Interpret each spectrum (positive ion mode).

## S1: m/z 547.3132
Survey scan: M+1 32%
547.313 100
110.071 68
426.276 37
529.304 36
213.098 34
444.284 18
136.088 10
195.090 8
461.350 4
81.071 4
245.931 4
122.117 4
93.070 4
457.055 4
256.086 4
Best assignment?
Ion C28H43N4O7+, likely [M+H]+ of C28H42N4O7; structure open. A better scan would help confirm this. Confidence 0.78. Observed at 9.8 min. Collision energy 32.
Peaks:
- m/z 547.313 C28H43N4O7+ precursor
- m/z 444.284 C22H40N2O7+•
- m/z 426.276 C25H36N3O3+
- m/z 195.090 C10H13NO3+•
- m/z 136.088 C9H12O+•
- m/z 110.071 C5H8N3+
- m/z 93.070 C7H9+
- m/z 81.071 C6H9+

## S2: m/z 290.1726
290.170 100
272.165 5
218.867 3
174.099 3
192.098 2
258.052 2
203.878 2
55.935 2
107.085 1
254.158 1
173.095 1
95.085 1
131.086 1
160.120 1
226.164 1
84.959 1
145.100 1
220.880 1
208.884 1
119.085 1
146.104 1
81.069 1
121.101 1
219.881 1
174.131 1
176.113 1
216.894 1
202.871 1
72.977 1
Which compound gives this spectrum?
Small ions: 119.085 C9H11+. The spectrum may be mixed. Observed at 9.9 min. Collision energy 32.

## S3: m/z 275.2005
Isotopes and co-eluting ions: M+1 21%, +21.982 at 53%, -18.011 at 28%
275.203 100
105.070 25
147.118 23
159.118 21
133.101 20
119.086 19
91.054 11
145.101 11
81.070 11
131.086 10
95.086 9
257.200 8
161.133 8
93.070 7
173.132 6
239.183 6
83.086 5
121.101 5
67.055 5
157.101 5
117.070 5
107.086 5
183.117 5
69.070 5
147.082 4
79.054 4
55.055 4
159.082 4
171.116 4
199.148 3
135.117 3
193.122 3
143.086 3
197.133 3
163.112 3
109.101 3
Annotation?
Small ions: 173.132 C13H17+, 171.116 C13H15+, 163.112 C11H15O+, 157.101 C12H13+, 145.101 C11H13+, 143.086 C11H11+, 135.117 C10H15+, 133.101 C10H13+, 131.086 C10H11+, 121.101 C9H13+, 119.086 C9H11+, 117.070 C9H9+, 109.101 C8H13+, 107.086 C8H11+, 105.070 C8H9+, 95.086 C7H11+, 93.070 C7H9+, 91.054 C7H7+, 83.086 C6H11+, 81.070 C6H9+, 79.054 C6H7+, 69.070 C5H9+, 67.055 C5H7+, 55.055 C4H7+. Possible markers: 91.054 (benzyl or tropylium). Observed at 9.9 min. Collision energy 32.

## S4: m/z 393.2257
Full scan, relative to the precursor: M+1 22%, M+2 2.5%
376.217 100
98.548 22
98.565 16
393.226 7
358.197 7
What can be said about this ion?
Best ion formula, uncertain: C20H34NaO6+. A better scan would help confirm this. Some main peaks are unassigned, so the spectrum may be mixed. Observed at 9.8 min. Collision energy 32.

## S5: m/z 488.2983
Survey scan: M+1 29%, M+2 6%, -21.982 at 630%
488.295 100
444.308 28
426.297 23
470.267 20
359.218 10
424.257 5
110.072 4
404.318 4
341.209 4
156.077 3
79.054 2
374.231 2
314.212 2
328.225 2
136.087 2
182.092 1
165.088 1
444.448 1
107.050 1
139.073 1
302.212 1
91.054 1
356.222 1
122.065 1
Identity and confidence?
Losses from the precursor: CO2 to 444.308. Small ions: 156.077 C6H10N3O2+, 136.087 C7H10N3+, 110.072 C5H8N3+, 79.054 C6H7+. Possible markers: 110.072 (histidine immonium). Observed at 9.8 min. Collision energy 32.

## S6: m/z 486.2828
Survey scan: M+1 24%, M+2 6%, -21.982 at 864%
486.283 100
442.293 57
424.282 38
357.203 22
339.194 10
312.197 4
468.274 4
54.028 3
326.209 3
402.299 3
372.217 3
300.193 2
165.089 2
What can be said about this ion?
Ion C26H41NNaO6+, likely [M+Na]+ of C26H41NO6; structure open. Confidence 0.83. Observed at 9.9 min. Collision energy 32.
Peaks:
- m/z 486.283 C26H41NNaO6+ precursor
- m/z 468.274 C26H39NNaO5+ loss of H2O
- m/z 442.293 C25H41NNaO4+ loss of CO2
- m/z 424.282 C25H39NNaO3+ loss of CH2O3
- m/z 372.217 C22H30NO4+
- m/z 357.203 C20H30NaO4+
- m/z 339.194 C20H28NaO3+
- m/z 326.209 C19H29NNaO2+
- m/z 312.197 C20H26NO2+

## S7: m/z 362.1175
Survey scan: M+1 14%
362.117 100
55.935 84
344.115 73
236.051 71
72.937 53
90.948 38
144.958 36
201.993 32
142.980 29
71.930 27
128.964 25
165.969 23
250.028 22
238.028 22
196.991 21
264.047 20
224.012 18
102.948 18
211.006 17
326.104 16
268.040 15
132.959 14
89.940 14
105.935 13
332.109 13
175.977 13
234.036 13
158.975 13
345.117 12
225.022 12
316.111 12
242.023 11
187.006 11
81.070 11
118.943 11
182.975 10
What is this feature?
Probably not a sample metabolite as such: iron adduct ion, FeC18H26O4+. Confidence 0.87. Observed at 9.8 min. Collision energy 32.

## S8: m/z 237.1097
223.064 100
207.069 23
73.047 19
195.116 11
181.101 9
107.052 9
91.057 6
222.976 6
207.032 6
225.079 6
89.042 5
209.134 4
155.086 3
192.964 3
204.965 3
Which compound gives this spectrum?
Reads as siloxane background ion. Confidence 0.95. The spectrum may be mixed. Observed at 9.9 min. Collision energy 32.

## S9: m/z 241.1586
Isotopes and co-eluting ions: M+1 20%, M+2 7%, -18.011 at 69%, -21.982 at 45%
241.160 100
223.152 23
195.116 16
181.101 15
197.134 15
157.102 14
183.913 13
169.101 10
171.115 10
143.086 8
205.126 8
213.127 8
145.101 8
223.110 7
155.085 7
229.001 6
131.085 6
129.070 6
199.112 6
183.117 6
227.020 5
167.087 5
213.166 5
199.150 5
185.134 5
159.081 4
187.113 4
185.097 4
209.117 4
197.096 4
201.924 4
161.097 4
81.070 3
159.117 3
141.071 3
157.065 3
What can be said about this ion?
Ion formula C17H21O+; adduct and structure open. Confidence 0.99. Observed at 9.8 min. Collision energy 32.
Peaks:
- m/z 241.160 C17H21O+ precursor
- m/z 213.127 C15H17O+ loss of C2H4
- m/z 199.112 C14H15O+ loss of C3H6
- m/z 197.134 C15H17+ loss of C2H4O
- m/z 197.096 C14H13O+ loss of C3H8
- m/z 195.116 C15H15+ loss of C2H6O
- m/z 185.134 C14H17+ loss of C3H4O
- m/z 185.097 C13H13O+ loss of C4H8
- m/z 183.117 C14H15+ loss of C3H6O
- m/z 181.101 C14H13+ loss of C3H8O
- m/z 169.101 C13H13+ loss of C4H8O
- m/z 167.087 C13H11+ loss of C4H10O
- m/z 161.097 C11H13O+ loss of C6H8
- m/z 159.117 C12H15+ loss of C5H6O
- m/z 159.081 C11H11O+ loss of C6H10
- m/z 157.102 C12H13+ loss of C5H8O
- m/z 157.065 C11H9O+ loss of C6H12
- m/z 145.101 C11H13+ loss of C6H8O
- m/z 143.086 C11H11+ loss of C6H10O
- m/z 131.085 C10H11+
- m/z 129.070 C10H9+
- m/z 81.070 C6H9+

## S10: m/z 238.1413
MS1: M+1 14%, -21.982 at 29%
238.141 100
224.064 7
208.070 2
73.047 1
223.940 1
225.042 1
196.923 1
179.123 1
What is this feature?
Ion formula C11H21NNaO3+; adduct and structure open. This ion alone may not settle the call. Observed at 9.8 min. Collision energy 32.

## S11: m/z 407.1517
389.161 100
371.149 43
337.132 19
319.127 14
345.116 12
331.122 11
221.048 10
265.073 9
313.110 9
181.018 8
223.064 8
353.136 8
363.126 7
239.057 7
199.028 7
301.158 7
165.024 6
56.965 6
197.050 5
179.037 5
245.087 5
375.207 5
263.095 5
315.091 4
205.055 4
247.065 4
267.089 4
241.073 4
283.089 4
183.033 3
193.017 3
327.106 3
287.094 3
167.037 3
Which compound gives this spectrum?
Reads as metal adduct ion. Confidence 0.55. The spectrum may be mixed. Observed at 9.8 min. Collision energy 32.

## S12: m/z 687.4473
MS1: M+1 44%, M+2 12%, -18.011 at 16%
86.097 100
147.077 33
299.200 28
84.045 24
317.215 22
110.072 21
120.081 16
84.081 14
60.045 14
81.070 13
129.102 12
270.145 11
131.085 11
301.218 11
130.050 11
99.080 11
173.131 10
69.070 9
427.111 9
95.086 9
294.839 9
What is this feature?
Small ions: 147.077 C5H11N2O3+, 131.085 C10H11+, 130.050 C5H8NO3+, 129.102 C6H13N2O+, 120.081 C8H10N+, 99.080 C6H11O+, 95.086 C7H11+, 86.097 C5H12N+, 84.081 C5H10N+, 84.045 C4H6NO+, 81.070 C6H9+, 69.070 C5H9+, 60.045 C2H6NO+. Possible markers: 120.081 (phenylalanine immonium), 86.097 (leucine or isoleucine immonium), 84.045 (glutamate or glutamine fragment). Observed at 9.8 min. Collision energy 32.

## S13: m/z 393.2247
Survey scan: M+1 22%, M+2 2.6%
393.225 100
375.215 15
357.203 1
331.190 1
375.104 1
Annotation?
Ion C20H34NaO6+, likely [M+Na]+ of C20H34O6; structure open. Confidence 0.71. Observed at 9.8 min. Collision energy 32.
Ranked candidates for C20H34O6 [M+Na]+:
- 6-keto-PGF1a, CCCCCC(O)C=CC1C(O)CC(O)C1CC(=O)CCCCC(=O)O, p=30%
- not listed, p=70%
Peaks:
- m/z 393.225 C20H34NaO6+ precursor
- m/z 375.215 C20H32NaO5+ loss of H2O

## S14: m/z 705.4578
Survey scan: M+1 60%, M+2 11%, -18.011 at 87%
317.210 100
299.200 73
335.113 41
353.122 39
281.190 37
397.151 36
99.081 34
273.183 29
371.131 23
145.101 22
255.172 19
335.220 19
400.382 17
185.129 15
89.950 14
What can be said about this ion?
Best ion formula, uncertain: C40H65O10+. Observed at 9.8 min. Collision energy 32.

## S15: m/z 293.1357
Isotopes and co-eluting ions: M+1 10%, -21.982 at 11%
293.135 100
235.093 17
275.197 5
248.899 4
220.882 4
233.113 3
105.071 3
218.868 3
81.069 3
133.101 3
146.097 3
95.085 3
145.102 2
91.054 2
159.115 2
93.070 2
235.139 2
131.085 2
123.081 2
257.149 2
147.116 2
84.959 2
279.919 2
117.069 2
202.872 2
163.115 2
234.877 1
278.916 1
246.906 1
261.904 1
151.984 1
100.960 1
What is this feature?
Reads as inorganic or metal-containing ion. A better scan would help confirm this. Confidence 0.78. Observed at 9.9 min. Collision energy 32.

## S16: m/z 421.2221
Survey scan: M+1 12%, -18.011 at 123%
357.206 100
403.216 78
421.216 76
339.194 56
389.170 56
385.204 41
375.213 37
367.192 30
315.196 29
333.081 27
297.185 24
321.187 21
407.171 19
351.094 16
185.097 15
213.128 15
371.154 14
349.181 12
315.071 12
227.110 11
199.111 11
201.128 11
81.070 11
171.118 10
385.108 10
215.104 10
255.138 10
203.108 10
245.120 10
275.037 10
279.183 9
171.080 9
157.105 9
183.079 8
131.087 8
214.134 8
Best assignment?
Losses from the precursor: 3 H2O to 367.192, CH2O2 + H2O to 357.206. Small ions: 81.070 C6H9+. Observed at 9.8 min. Collision energy 32.

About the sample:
MS platform: Thermo Q Exactive HF-X Orbitrap
Run type: pooled QC
This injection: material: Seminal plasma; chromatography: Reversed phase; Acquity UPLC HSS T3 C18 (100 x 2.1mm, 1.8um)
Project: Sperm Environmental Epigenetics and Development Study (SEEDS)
